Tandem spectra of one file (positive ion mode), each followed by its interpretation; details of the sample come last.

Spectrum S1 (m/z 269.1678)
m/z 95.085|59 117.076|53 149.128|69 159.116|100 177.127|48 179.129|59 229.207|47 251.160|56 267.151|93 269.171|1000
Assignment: By mass alone: 149.128 C6H17N2O2+. Formula: undetermined. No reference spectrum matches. Retention 4.0 min.

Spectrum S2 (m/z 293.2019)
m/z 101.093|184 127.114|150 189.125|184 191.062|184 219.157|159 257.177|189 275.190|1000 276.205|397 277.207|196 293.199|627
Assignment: Precursor loses H2O to 275.190. Formula: undetermined. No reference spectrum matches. Retention 4.0 min.

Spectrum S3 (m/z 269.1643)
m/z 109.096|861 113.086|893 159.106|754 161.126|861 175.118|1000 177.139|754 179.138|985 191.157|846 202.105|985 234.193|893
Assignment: Tentative composition C17H21N2O+. May be an in-source fragment. Some main peaks are unassigned, so the spectrum may be mixed. Retention 4.0 min.

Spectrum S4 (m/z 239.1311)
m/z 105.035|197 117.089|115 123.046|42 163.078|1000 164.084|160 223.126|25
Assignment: Ranked ion formulas (unconfirmed): C10H23O4S+, score 0.14. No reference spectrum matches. Retention 4.1 min.

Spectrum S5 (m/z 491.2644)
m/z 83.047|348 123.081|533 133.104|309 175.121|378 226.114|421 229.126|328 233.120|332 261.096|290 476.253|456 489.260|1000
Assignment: By mass alone: 123.081 C8H11O+. Formula: undetermined. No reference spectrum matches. Retention 4.5 min.

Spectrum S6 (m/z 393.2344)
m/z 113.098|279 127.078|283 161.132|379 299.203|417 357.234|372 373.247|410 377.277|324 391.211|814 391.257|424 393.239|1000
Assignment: By mass alone: 161.132 C12H17+. Formula: undetermined. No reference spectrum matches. Retention 4.8 min.

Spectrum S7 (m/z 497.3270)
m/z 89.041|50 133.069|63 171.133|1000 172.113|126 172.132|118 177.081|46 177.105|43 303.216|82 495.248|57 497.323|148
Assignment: Tentative composition C24H49O10+. A better scan would help confirm this. Some main peaks are unassigned, so the spectrum may be mixed. Retention 5.0 min.

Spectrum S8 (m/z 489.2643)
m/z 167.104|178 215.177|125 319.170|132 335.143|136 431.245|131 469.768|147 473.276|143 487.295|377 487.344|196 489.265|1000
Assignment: Formula: undetermined. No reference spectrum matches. Retention 5.0 min.

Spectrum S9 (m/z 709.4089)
m/z 172.097|267(C8H14NO3+) 177.053|307 227.148|267(C10H19N4O2+) 291.213|282(C11H27N6O3+) 307.165|334 379.180|294(C26H23N2O+) 601.351|279 707.377|292 707.445|384 709.405|1000(C41H53N6O5+ precursor)
Assignment: Tentative composition C41H53N6O5+. Retention 5.1 min.

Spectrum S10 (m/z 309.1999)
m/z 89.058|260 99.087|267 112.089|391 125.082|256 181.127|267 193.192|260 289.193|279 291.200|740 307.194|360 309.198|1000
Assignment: Precursor loses HF to 289.193. Formula: undetermined. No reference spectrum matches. Retention 5.2 min.

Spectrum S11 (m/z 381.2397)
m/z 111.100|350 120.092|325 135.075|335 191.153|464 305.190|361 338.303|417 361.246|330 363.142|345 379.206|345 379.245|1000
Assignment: Tentative composition C20H38KO4+. Another ion of the same compound would help confirm this. Retention 5.2 min.

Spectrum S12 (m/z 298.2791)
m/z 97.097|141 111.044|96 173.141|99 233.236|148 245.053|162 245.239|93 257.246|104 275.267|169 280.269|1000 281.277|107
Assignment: Precursor loses H2O to 280.269. Formula: undetermined. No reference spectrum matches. Retention 5.2 min.

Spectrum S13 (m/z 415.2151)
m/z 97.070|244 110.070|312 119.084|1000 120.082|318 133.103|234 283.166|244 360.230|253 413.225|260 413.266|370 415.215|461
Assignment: By mass alone: 120.082 C8H10N+. Formula: undetermined. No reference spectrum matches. Retention 5.3 min.

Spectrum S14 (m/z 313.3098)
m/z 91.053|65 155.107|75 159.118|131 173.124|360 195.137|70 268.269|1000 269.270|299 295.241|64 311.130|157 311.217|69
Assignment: Tentative composition C20H41O2+. Some main peaks are unassigned, so the spectrum may be mixed. Retention 5.4 min.

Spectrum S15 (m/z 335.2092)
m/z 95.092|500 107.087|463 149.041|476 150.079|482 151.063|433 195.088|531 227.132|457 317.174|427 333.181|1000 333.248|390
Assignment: By mass alone: 107.087 C8H11+. Formula: undetermined. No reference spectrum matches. Retention 5.4 min.

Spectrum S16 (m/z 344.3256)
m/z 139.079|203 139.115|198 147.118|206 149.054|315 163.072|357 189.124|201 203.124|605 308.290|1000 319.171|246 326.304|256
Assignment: Formula: undetermined. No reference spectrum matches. Retention 5.5 min.

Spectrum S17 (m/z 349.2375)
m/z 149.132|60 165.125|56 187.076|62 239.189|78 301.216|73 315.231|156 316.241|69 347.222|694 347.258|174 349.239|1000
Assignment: Ranked ion formulas (unconfirmed): C21H33O4+, score 0.57. The first would be C21H32O4 as [M+H]+. Assuming C21H33O4+: fragment formulas: 301.216 C20H29O2+, 187.076 C12H11O2+, 149.132 C11H17+. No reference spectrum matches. Retention 6.5 min.

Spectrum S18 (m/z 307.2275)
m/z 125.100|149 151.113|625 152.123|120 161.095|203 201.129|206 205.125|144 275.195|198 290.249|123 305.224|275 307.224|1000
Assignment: Composition C19H31O3+; not identified further. A better scan would help confirm this. Retention 6.5 min.

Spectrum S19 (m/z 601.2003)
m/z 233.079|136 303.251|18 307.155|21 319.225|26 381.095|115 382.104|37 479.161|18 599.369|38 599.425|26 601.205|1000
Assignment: Formula: undetermined. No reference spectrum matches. Retention 6.6 min.

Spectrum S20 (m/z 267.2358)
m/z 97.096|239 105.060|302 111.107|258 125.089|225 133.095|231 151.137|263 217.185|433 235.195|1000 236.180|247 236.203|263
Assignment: Formula: undetermined. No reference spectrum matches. Retention 7.8 min.

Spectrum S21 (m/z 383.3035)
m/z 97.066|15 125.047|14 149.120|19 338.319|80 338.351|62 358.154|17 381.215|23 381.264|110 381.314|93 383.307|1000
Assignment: By mass alone: 97.066 C6H9O+. Formula: undetermined. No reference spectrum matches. Retention 7.8 min.

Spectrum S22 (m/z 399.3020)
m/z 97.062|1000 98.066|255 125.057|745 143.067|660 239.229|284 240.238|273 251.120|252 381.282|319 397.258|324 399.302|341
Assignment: Formula: undetermined. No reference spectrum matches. Retention 7.8 min.

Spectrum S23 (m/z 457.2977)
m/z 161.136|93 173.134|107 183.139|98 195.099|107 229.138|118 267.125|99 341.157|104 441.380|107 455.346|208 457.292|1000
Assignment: Tentative composition C28H41O5+. This spectrum alone may not be enough to confirm it. Retention 8.5 min.

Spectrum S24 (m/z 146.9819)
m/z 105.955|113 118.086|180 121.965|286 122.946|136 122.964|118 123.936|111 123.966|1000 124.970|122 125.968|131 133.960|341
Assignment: Reads as inorganic or metal-containing ion. Retention 9.1 min.

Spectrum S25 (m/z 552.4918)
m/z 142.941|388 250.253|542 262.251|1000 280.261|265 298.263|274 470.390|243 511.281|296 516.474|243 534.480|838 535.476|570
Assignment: Precursor loses H2O to 534.480, 2 H2O to 516.474. Formula: undetermined. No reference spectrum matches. Retention 9.3 min.

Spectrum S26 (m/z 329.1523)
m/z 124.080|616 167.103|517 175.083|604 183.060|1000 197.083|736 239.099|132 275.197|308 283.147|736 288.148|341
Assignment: Precursor loses CH2O2 to 283.147. Ranked ion formulas (unconfirmed): C15H25N2O4S+, score 0.40. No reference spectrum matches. Retention 9.7 min.

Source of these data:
Species: Homo sapiens
Acquired on: maXis
Preparation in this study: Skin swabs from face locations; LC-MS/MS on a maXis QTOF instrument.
Sample metadata: treatment: no cleanser (washout, water only); time: end of washout, week 4; material: facial skin swab
Project: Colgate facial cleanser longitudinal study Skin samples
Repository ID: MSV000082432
